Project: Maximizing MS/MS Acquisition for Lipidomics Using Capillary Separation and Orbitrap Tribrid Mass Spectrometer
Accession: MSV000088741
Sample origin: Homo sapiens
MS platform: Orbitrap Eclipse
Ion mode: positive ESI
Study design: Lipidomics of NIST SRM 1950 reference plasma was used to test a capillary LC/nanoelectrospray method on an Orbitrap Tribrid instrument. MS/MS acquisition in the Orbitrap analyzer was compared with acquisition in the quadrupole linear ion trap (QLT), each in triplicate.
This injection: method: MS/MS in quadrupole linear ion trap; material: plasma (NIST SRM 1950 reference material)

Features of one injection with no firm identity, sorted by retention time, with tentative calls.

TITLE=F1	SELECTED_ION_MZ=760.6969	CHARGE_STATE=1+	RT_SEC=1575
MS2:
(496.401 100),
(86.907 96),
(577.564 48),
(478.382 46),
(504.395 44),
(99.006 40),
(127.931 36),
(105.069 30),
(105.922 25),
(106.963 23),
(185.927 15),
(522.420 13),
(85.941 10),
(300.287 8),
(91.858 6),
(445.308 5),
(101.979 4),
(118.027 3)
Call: Best ion formula, uncertain: C52H90NO2+. Some main peaks are unassigned, so the spectrum may be mixed.

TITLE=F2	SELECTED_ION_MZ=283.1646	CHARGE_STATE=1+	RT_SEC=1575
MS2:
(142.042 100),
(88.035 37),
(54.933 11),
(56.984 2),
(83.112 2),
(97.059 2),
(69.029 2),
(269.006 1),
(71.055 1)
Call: Best ion formula, uncertain: C14H23N2O4+. A better scan would help confirm this.

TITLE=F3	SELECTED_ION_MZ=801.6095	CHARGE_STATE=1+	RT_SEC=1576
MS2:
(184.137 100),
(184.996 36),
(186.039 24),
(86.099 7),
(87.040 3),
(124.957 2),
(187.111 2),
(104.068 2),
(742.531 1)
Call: Best ion formula, uncertain: C44H86N2O8P+. Another ion of the same compound would help confirm this.
Peaks: 184.996 C2H6N2O6P+; 186.039 C7H8NO5+

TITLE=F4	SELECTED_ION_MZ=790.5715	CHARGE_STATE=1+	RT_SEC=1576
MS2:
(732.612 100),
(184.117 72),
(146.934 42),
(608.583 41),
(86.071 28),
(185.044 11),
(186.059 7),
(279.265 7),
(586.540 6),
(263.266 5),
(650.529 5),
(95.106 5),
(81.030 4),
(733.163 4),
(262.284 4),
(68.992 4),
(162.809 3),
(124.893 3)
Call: Best ion formula, uncertain: C44H82NNaO7P+. A better scan would help confirm this. Some main peaks are unassigned, so the spectrum may be mixed.

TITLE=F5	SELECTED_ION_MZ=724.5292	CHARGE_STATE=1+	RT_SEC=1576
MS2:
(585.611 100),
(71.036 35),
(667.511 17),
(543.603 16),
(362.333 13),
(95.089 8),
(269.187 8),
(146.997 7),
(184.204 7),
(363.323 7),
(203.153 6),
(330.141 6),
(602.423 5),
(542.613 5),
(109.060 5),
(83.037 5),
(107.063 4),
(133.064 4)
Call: Best ion formula, uncertain: C41H75NO7P+. A better scan would help confirm this. Some main peaks are unassigned, so the spectrum may be mixed.

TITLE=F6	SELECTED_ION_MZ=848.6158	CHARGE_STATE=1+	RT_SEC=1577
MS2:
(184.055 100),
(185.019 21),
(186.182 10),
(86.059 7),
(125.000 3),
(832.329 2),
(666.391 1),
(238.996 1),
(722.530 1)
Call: Best ion formula, uncertain: C49H87NO8P+. Some main peaks are unassigned, so the spectrum may be mixed.

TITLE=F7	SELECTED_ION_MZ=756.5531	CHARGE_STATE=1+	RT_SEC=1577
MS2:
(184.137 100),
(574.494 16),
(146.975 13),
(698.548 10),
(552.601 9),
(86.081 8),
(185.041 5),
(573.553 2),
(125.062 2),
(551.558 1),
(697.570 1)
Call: Likely the lipid PC 34:3 (C42H78NO8P, [M+H]+). A better scan would help confirm this.
Peaks: 574.494 C33H69NO4P+; 698.548 C40H77NO6P+ (loss of C2H2O2)

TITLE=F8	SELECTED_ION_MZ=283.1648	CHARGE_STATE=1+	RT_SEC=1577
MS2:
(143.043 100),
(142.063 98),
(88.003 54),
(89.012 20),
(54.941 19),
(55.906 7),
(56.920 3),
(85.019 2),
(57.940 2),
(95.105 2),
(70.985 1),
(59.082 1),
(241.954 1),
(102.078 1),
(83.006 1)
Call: Best ion formula, uncertain: C14H23N2O4+. A better scan would help confirm this.
